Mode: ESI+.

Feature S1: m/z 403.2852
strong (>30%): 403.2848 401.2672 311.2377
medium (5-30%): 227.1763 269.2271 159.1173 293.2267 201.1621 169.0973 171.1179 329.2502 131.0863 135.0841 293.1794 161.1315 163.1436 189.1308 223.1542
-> Tentative composition C25H39O4+. Retention time: 575 s.

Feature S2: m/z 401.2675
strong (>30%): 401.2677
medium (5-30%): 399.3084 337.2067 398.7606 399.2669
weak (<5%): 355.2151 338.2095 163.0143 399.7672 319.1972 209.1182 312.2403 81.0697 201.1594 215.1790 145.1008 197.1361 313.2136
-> Composition C23H38NaO4+; not identified further. Another ion of the same compound would help confirm this. Retention time: 577 s.

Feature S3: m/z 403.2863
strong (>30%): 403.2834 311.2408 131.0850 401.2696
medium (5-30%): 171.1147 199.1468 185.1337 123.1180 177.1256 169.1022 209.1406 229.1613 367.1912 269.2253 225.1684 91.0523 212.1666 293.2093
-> Tentative composition C25H39O4+. Retention time: 571 s.

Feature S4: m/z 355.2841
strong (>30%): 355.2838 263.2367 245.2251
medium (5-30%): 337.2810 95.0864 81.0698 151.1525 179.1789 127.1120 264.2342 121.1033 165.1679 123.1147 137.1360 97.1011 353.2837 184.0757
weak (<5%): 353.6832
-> Tentatively the lipid MG 18:2 (C21H38O4, [M+H]+). Retention time: 579 s.
Fragment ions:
81.0698 C6H9+
95.0864 C7H11+
97.1011 C7H13+
127.1120 C8H15O+
179.1789 C13H23+
245.2251 C18H29+
263.2367 C18H31O+
355.2838 C21H39O4+ (precursor)

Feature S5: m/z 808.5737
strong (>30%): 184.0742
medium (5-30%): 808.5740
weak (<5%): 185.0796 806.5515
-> Tentatively CCCCCCCCCCCCCCCC(=O)OCC(COP(=O)([O-])OCC[N+](C)(C)C)OC(=O)CCCCCCCC1OOC(CCCCCCCC)O1 or a related isomer (C42H82NO11P, [M+H]+). Likely class: Glycerophospholipids. Retention time: 576 s.
Fragment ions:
184.0742 C5H15NO4P+
808.5740 C42H83NO11P+ (precursor)

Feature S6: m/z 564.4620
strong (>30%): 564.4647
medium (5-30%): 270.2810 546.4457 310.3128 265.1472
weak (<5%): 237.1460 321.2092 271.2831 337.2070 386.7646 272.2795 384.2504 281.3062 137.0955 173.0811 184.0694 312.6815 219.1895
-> Tentative composition C34H62NO5+. Retention time: 578 s.

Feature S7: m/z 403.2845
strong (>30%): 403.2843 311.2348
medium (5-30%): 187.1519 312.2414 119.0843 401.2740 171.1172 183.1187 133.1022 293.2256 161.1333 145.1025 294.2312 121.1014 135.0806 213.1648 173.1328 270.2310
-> Tentative composition C25H39O4+. Retention time: 571 s.

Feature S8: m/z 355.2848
strong (>30%): 355.2803 263.2370
medium (5-30%): 245.2282 95.0856 331.3012 165.1668 81.0692 337.2556 175.1417 123.1144 107.0853 109.1026
weak (<5%): 332.3149 147.1134 205.1950 163.1500 264.2413 117.0758
-> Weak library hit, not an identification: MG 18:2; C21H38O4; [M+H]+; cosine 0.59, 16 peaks. Tentative formulas, best first: C21H39O4+, score 0.64. If right, neutral C21H38O4, [M+H]+. Assuming C21H39O4+: peaks explained: 263.2370 C18H31O+, 245.2282 C18H29+, 205.1950 C15H25+, 109.1026 C8H13+, 107.0853 C8H11+, 95.0856 C7H11+, 81.0692 C6H9+. Retention time: 580 s.

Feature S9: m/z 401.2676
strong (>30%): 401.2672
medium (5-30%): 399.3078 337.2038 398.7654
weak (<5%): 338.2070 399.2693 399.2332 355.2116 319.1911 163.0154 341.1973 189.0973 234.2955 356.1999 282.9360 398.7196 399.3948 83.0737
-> Composition C23H38NaO4+; not identified further. Another ion of the same compound would help confirm this. Retention time: 578 s.

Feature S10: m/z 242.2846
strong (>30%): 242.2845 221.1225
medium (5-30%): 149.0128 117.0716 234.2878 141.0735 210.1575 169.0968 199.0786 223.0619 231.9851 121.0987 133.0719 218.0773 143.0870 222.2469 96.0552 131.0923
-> Tentative composition C16H36N+. Some main peaks are unassigned, so the spectrum may be mixed. Retention time: 573 s.

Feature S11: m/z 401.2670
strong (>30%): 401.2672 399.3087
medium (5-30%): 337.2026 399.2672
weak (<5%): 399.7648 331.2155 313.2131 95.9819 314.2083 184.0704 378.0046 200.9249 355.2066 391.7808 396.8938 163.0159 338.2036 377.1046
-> Composition C23H38NaO4+; not identified further. Another ion of the same compound would help confirm this. Retention time: 579 s.

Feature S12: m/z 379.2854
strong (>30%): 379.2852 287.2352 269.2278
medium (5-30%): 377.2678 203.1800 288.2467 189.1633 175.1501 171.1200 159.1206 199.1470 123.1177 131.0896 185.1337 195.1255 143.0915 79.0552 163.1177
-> Composition C23H39O4+; not identified further. Retention time: 577 s.

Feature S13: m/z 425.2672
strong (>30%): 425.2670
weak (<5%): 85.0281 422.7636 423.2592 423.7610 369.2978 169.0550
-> Tentative composition C25H38NaO4+. Another ion of the same compound would help confirm this. Retention time: 573 s.

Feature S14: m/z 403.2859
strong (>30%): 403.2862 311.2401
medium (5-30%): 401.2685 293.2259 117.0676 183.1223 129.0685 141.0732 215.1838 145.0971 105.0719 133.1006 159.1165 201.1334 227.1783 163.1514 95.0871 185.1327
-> Tentative composition C25H39O4+. Retention time: 574 s.

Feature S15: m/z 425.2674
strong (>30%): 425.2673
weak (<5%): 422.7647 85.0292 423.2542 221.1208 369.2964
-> Tentative composition C25H38NaO4+. Another ion of the same compound would help confirm this. Retention time: 572 s.

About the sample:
Sample origin: Mus musculus
Mass spectrometer: Bruker impact HD (Q-TOF)
Preparation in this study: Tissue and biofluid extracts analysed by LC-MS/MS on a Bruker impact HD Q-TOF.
Run details: material: fetal liver; time: embryonic day 17.5; treatment: saline (vehicle control)
Data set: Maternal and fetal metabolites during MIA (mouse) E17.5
Tags: Microbiome, pregnancy, fetomaternal
Accession: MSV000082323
